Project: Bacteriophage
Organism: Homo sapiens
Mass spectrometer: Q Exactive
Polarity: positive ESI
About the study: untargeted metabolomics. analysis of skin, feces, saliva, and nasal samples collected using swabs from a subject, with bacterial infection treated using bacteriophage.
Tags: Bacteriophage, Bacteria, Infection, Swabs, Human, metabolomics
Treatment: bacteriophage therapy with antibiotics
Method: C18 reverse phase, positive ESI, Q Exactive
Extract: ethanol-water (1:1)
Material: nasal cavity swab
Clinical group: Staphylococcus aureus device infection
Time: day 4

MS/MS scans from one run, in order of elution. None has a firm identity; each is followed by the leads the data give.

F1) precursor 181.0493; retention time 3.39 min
181.0495	100 "C9H9O4+ (precursor)"
171.0651	21
163.1118	5
163.0754	6
153.0546	4 "C8H9O3+"
149.0598	2
145.1009	3
142.0262	3 "C6H6O4+•"
138.0308	2 "C7H6O3+•"
135.1166	3
135.0804	10
125.0598	4 "C7H9O2+"
123.0803	2
121.1011	11
121.0648	5
111.0441	4 "C6H7O2+"
110.0363	4 "C6H6O2+•"
107.0856	6
99.0440	4 "C5H7O2+"
97.0648	5 "C6H9O+"
95.0491	7 "C6H7O+"
93.0699	6 "C7H9+"
85.0285	6 "C4H5O2+"
82.0413	3
79.0544	3 "C6H7+"
69.0338	3 "C4H5O+"
67.0545	4 "C5H7+"
65.0389	8 "C5H5+"
Result: Tentatively Syringic acid, COc1cc(C(=O)O)cc(OC)c1O (C9H10O5, [M+H-H2O]+).
Candidates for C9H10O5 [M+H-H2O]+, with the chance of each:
- 0.56 Syringic acid, COc1cc(C(=O)O)cc(OC)c1O
- 0.05 3-Hydroxy-4,5-dimethoxybenzoic acid, COc1cc(C(=O)O)cc(O)c1OC
- 0.39 something else

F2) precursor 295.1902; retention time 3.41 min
295.1886	55 "C17H27O4+ (precursor)"
277.1798	37 "C17H25O3+"
259.1692	18 "C17H23O2+"
237.0910	84
211.0751	13
209.1171	100 "C12H17O3+"
191.1063	31 "C12H15O2+"
167.1068	15 "C10H15O2+"
163.1120	17 "C11H15O+"
155.1067	27 "C9H15O2+"
153.0910	13 "C9H13O2+"
149.0959	16 "C10H13O+"
127.1118	49 "C8H15O+"
127.0754	14 "C7H11O2+"
125.0959	17 "C8H13O+"
125.0597	35 "C7H9O2+"
123.0804	14 "C8H11O+"
121.1011	18 "C9H13+"
109.0648	14 "C7H9O+"
107.0856	14 "C8H11+"
99.0805	16 "C6H11O+"
99.0440	17 "C5H7O2+"
97.0647	15 "C6H9O+"
95.0856	19 "C7H11+"
93.0698	14 "C7H9+"
81.0701	13 "C6H9+"
71.0494	26 "C4H7O+"
69.0337	14 "C4H5O+"
Result: Likely formula C17H26O4 ([M+H]+, ion C17H27O4+).

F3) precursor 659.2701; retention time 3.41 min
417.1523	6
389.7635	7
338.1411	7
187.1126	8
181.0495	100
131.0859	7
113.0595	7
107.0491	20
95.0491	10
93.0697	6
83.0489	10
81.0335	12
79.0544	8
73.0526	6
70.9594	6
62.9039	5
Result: By mass alone: 131.0859 C10H11+, 113.0595 C6H9O2+, 107.0491 C7H7O+, 95.0491 C6H7O+, 93.0697 C7H9+, 83.0489 C5H7O+, 81.0335 C5H5O+, 79.0544 C6H7+. Ranked ion formulas (unconfirmed): C35H39N4O9+, score 0.10.

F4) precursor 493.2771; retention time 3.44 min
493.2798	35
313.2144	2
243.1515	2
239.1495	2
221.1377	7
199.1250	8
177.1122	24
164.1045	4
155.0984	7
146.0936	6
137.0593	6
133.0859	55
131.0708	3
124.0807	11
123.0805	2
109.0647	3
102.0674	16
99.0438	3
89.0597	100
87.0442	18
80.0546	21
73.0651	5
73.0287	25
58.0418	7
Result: By mass alone: 133.0859 C6H13O3+, 89.0597 C4H9O2+, 87.0442 C4H7O2+, 73.0287 C3H5O2+. Ranked ion formulas (unconfirmed): C25H42NaO8+, score 0.17.

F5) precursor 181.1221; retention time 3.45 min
181.1220	78 "C11H17O2+ (precursor)"
171.0651	100
163.1117	70 "C11H15O+"
163.0753	18
153.0549	13
145.1011	34 "C11H13+"
135.1167	58 "C10H15+"
135.0804	28 "C9H11O+"
125.0596	26 "C7H9O2+"
121.1011	61 "C9H13+"
121.0649	27 "C8H9O+"
119.0855	13 "C9H11+"
111.0440	47 "C6H7O2+"
110.0362	20 "C6H6O2+•"
107.0855	42 "C8H11+"
99.0440	20 "C5H7O2+"
97.0649	25 "C6H9O+"
95.0855	48 "C7H11+"
95.0491	29 "C6H7O+"
93.0699	59 "C7H9+"
85.0285	67 "C4H5O2+"
82.0414	13
81.0700	27 "C6H9+"
79.0544	36 "C6H7+"
69.0702	14 "C5H9+"
67.0545	33 "C5H7+"
65.0389	35 "C5H5+"
55.0547	17 "C4H7+"
Result: Ion formula C11H17O2+; adduct and structure open.

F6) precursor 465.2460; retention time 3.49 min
447.2346	27 "C23H36NaO7+"
407.2058	44
349.1621	100 "C17H26NaO6+"
333.2033	21 "C18H30NaO4+"
323.1458	27 "C15H24NaO6+"
309.1671	43 "C15H26NaO5+"
291.1575	30 "C15H24NaO4+"
281.1366	22 "C13H22NaO5+"
265.1422	24
251.1263	27
249.1098	51 "C12H18NaO4+"
221.1152	23 "C11H18NaO3+"
209.1145	24 "C10H18NaO3+"
207.1006	22 "C12H15O3+"
167.0697	32 "C9H11O3+"
165.0892	22 "C8H14NaO2+"
161.0956	24 "C11H13O+"
153.0896	21
127.1121	28 "C8H15O+"
125.0961	61 "C8H13O+"
125.0593	22 "C7H9O2+"
123.0804	25 "C8H11O+"
123.0422	29 "C5H8NaO2+"
109.0649	20 "C7H9O+"
107.0857	24 "C8H11+"
99.0440	19 "C5H7O2+"
93.0700	26 "C7H9+"
71.0494	24 "C4H7O+"
Result: Best ion formula, uncertain: C23H38NaO8+. This scan alone may not settle the call.

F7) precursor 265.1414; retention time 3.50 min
265.1415	100 "C13H22NaO4+ (precursor)"
247.1700	6
247.1328	10
217.0859	5
207.1015	5
205.1220	4 "C13H17O2+"
205.0862	8
173.0600	10
163.1116	3 "C11H15O+"
159.1169	5 "C12H15+"
149.0960	5 "C10H13O+"
145.1009	5 "C11H13+"
145.0645	5 "C10H9O+"
137.0963	4 "C9H13O+"
131.0856	4 "C10H11+"
123.0803	4 "C8H11O+"
121.1008	6 "C9H13+"
119.0854	4 "C9H11+"
109.1010	4 "C8H13+"
109.0648	5 "C7H9O+"
107.0853	6 "C8H11+"
99.0440	6 "C5H7O2+"
95.0856	6 "C7H11+"
95.0492	8 "C6H7O+"
93.0699	5 "C7H9+"
81.0699	5 "C6H9+"
79.0543	4 "C6H7+"
71.0494	4 "C4H7O+"
Result: Best ion formula, uncertain: C13H22NaO4+. The call may need more than this one scan.

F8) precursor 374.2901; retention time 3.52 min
374.2899	33 "C20H40NO5+ (precursor)"
311.2216	100 "C18H31O4+"
293.2109	65 "C18H29O3+"
275.2005	32 "C18H27O2+"
257.1911	9
211.1694	92 "C13H23O2+"
193.1586	61 "C13H21O+"
189.1273	14 "C13H17O+"
177.1277	8 "C12H17O+"
175.1480	26 "C13H19+"
169.1223	13 "C10H17O2+"
165.1276	13 "C11H17O+"
155.1063	27 "C9H15O2+"
151.1120	14 "C10H15O+"
133.1013	12 "C10H13+"
127.1115	33 "C8H15O+"
127.0751	11 "C7H11O2+"
125.0959	21 "C8H13O+"
123.0810	16 "C8H11O+"
121.1015	8 "C9H13+"
119.0854	11 "C9H11+"
109.1011	15 "C8H13+"
109.0647	9 "C7H9O+"
107.0856	28 "C8H11+"
105.0700	14 "C8H9+"
99.0439	10 "C5H7O2+"
85.0648	14 "C5H9O+"
71.0495	14 "C4H7O+"
Result: Best ion formula, uncertain: C20H40NO5+. The call may need more than this one scan.

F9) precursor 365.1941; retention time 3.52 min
365.1931	100 "C18H30NaO6+ (precursor)"
347.1836	10 "C18H28NaO5+"
209.1154	5 "C10H18NaO3+"
195.1007	4 "C11H15O3+"
183.1020	4 "C10H15O3+"
165.0907	6 "C10H13O2+"
163.1117	5 "C11H15O+"
155.1068	5 "C9H15O2+"
153.0913	4 "C9H13O2+"
149.0961	4 "C10H13O+"
145.1013	4 "C11H13+"
137.0960	4 "C9H13O+"
135.0804	5 "C9H11O+"
127.1117	4 "C8H15O+"
123.0802	7 "C8H11O+"
123.0423	4 "C5H8NaO2+"
121.1012	4 "C9H13+"
111.0804	4 "C7H11O+"
109.1010	4 "C8H13+"
109.0648	4 "C7H9O+"
107.0856	5 "C8H11+"
99.0804	4 "C6H11O+"
99.0441	11 "C5H7O2+"
95.0854	5 "C7H11+"
95.0491	4 "C6H7O+"
93.0700	4 "C7H9+"
85.0649	5 "C5H9O+"
71.0495	6 "C4H7O+"
Result: Likely formula C18H30O6 ([M+Na]+, ion C18H30NaO6+). This scan alone may not settle the call.

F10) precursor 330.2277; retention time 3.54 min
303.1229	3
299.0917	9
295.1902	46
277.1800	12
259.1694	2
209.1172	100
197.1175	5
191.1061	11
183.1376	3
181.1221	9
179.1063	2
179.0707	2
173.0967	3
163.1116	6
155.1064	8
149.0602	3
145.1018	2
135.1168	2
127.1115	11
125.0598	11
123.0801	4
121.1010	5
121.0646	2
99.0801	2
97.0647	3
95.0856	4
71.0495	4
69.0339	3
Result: Likely formula C17H28O5 ([M+NH4]+, ion C17H32NO5+). Some main peaks are unassigned, so the spectrum may be mixed.

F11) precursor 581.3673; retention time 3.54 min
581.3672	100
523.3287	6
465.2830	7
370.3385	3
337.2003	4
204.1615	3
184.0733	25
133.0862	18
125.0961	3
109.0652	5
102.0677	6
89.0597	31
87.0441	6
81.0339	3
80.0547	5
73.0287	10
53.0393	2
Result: Ranked ion formulas (unconfirmed): C32H53O9+, score 0.67. If right, neutral C32H52O9, [M+H]+. If C32H53O9+: fragments: 465.2830 C26H41O7+, 337.2003 C19H29O5+, 125.0961 C8H13O+, 109.0652 C7H9O+, 87.0441 C4H7O2+, 81.0339 C5H5O+, 73.0287 C3H5O2+, 53.0393 C4H5+.

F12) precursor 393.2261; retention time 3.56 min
393.2256	100 "C20H34NaO6+ (precursor)"
375.2152	9 "C20H32NaO5+"
205.1228	7 "C13H17O2+"
165.0909	5 "C10H13O2+"
163.1123	8 "C11H15O+"
161.0962	5 "C11H13O+"
155.1068	7 "C9H15O2+"
153.0910	6 "C9H13O2+"
149.0961	8 "C10H13O+"
147.1170	5 "C11H15+"
145.1014	5 "C11H13+"
137.0961	6 "C9H13O+"
135.0806	6 "C9H11O+"
127.1114	8 "C8H15O+"
125.0962	13 "C8H13O+"
125.0598	6 "C7H9O2+"
123.0804	7 "C8H11O+"
109.1011	5 "C8H13+"
109.0648	11 "C7H9O+"
107.0855	6 "C8H11+"
105.0701	5 "C8H9+"
99.0441	13 "C5H7O2+"
97.0649	5 "C6H9O+"
95.0856	6 "C7H11+"
95.0492	7 "C6H7O+"
93.0698	8 "C7H9+"
71.0494	9 "C4H7O+"
69.0338	6 "C4H5O+"
Result: Likely formula C20H34O6 ([M+Na]+, ion C20H34NaO6+).

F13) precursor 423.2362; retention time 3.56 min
405.2242	16 "C21H34NaO6+"
267.1221	15 "C14H19O5+"
223.0949	17 "C10H16NaO4+"
167.0682	13 "C7H12NaO3+"
165.0906	18 "C10H13O2+"
155.1071	16 "C9H15O2+"
153.0907	25 "C9H13O2+"
135.0801	18 "C9H11O+"
133.1010	23 "C10H13+"
127.1115	14 "C8H15O+"
127.0752	14 "C7H11O2+"
125.0962	23 "C8H13O+"
125.0597	17 "C7H9O2+"
123.0802	21 "C8H11O+"
123.0417	100 "C5H8NaO2+"
111.0803	16 "C7H11O+"
109.0648	21 "C7H9O+"
107.0857	24 "C8H11+"
105.0699	14 "C8H9+"
99.0441	23 "C5H7O2+"
95.0855	27 "C7H11+"
95.0492	16 "C6H7O+"
89.0596	13 "C4H9O2+"
83.0493	18 "C5H7O+"
81.0701	14 "C6H9+"
80.0234	13
71.0495	17 "C4H7O+"
69.0337	18 "C4H5O+"
Result: Best ion formula, uncertain: C21H36NaO7+. This scan alone may not settle the call.

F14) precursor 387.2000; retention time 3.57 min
387.2044	33 "C19H31O8+ (precursor)"
337.1066	13
319.0964	8
305.0810	9
227.1280	8 "C12H19O4+"
213.1119	14 "C11H17O4+"
191.0701	8 "C11H11O3+"
189.1119	25 "C9H17O4+"
181.0492	6 "C9H9O4+"
175.0966	49 "C8H15O4+"
167.0703	20 "C9H11O3+"
161.0809	11 "C7H13O4+"
157.0860	19 "C8H13O3+"
143.0703	48 "C7H11O3+"
139.0753	7 "C8H11O2+"
137.0598	13 "C8H9O2+"
135.0804	7 "C9H11O+"
129.0912	11 "C7H13O2+"
125.0962	36 "C8H13O+"
111.0804	39 "C7H11O+"
107.0855	10 "C8H11+"
97.1011	27 "C7H13+"
97.0648	14 "C6H9O+"
93.0700	8 "C7H9+"
83.0856	100 "C6H11+"
79.0544	9 "C6H7+"
69.0702	33 "C5H9+"
55.0547	22 "C4H7+"
Result: Best ion formula, uncertain: C19H31O8+.

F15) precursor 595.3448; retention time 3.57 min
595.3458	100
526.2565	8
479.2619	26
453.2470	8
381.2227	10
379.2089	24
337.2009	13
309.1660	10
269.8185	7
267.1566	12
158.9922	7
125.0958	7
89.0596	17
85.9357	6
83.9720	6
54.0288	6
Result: By mass alone: 125.0958 C8H13O+, 89.0596 C4H9O2+.

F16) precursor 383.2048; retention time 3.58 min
383.2026	80 "C18H32NaO7+ (precursor)"
365.1923	9 "C18H30NaO6+"
209.1166	8 "C12H17O3+"
183.1014	12 "C10H15O3+"
155.1067	7 "C9H15O2+"
149.0960	9 "C10H13O+"
137.0961	7 "C9H13O+"
135.0804	9 "C9H11O+"
133.1017	7 "C10H13+"
127.1119	11 "C8H15O+"
125.0962	10 "C8H13O+"
125.0599	8 "C7H9O2+"
123.0804	10 "C8H11O+"
123.0415	89 "C5H8NaO2+"
121.1012	8 "C9H13+"
111.0805	12 "C7H11O+"
109.0648	12 "C7H9O+"
107.0856	11 "C8H11+"
101.0597	13 "C5H9O2+"
99.0441	100 "C5H7O2+"
97.0649	7 "C6H9O+"
95.0857	7 "C7H11+"
95.0490	8 "C6H7O+"
83.0494	20 "C5H7O+"
81.0701	14 "C6H9+"
80.0234	11
71.0494	33 "C4H7O+"
59.0495	7 "C3H7O+"
Result: Best ion formula, uncertain: C18H32NaO7+. Another ion of the same compound would help confirm this.

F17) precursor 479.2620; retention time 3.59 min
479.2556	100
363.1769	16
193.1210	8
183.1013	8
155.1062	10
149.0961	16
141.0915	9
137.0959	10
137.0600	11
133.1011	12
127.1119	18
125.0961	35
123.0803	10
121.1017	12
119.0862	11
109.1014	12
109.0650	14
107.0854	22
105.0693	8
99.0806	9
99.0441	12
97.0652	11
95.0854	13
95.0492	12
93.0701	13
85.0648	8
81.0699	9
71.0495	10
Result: By mass alone: 155.1062 C9H15O2+, 149.0961 C10H13O+, 141.0915 C8H13O2+, 137.0959 C9H13O+, 137.0600 C8H9O2+, 133.1011 C10H13+, 127.1119 C8H15O+, 125.0961 C8H13O+, 123.0803 C8H11O+, 121.1017 C9H13+, 109.1014 C8H13+, 109.0650 C7H9O+, 107.0854 C8H11+, 99.0806 C6H11O+, 99.0441 C5H7O2+, 97.0652 C6H9O+, 95.0854 C7H11+, 95.0492 C6H7O+, 93.0701 C7H9+, 85.0648 C5H9O+, 81.0699 C6H9+, 71.0495 C4H7O+. Ranked ion formulas (unconfirmed): C24H40NaO8+, score 0.09.

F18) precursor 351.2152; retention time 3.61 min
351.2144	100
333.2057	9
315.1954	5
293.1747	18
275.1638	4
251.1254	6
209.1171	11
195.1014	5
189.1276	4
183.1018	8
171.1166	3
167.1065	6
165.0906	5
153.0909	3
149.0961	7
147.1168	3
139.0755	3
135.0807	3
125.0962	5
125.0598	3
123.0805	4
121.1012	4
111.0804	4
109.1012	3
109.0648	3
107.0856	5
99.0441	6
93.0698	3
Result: Mass differences fit H2O to 333.2057, 2 H2O to 315.1954. Ranked ion formulas (unconfirmed): C20H31O5+, score 0.88. If C20H31O5+: fragment formulas: 333.2057 C20H29O4+, 315.1954 C20H27O3+, 293.1747 C17H25O4+, 275.1638 C17H23O3+, 209.1171 C12H17O3+, 195.1014 C11H15O3+, 189.1276 C13H17O+, 183.1018 C10H15O3+, 171.1166 C13H15+, 167.1065 C10H15O2+, 165.0906 C10H13O2+, 153.0909 C9H13O2+, 149.0961 C10H13O+, 147.1168 C11H15+, 139.0755 C8H11O2+, 135.0807 C9H11O+, 125.0962 C8H13O+, 125.0598 C7H9O2+, 123.0805 C8H11O+, 121.1012 C9H13+, 111.0804 C7H11O+, 109.1012 C8H13+, 109.0648 C7H9O+, 107.0856 C8H11+, 99.0441 C5H7O2+, 93.0698 C7H9+. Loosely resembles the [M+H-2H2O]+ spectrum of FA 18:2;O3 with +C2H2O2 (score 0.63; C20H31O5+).

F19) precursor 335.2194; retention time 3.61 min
335.2198	100 "C18H32NaO4+ (precursor)"
317.2101	7
317.1742	4
299.2007	3
277.1774	54 "C15H26NaO3+"
235.0941	3 "C11H16NaO4+"
207.1376	3 "C13H19O2+"
159.1169	3 "C12H15+"
151.0752	3 "C9H11O2+"
149.0960	3 "C10H13O+"
149.0597	11 "C9H9O2+"
135.0804	3 "C9H11O+"
133.1011	3 "C10H13+"
125.0960	13 "C8H13O+"
123.0804	5 "C8H11O+"
121.1010	3 "C9H13+"
121.0650	3 "C8H9O+"
109.0646	4 "C7H9O+"
107.0854	6 "C8H11+"
105.0700	3 "C8H9+"
105.0334	3 "C7H5O+"
99.0439	4 "C5H7O2+"
97.0649	2 "C6H9O+"
95.0855	4 "C7H11+"
93.0698	5 "C7H9+"
85.0649	4 "C5H9O+"
81.0700	3 "C6H9+"
69.0338	4 "C4H5O+"
Result: Likely formula C18H32O4 ([M+Na]+, ion C18H32NaO4+). This scan alone may not settle the call.
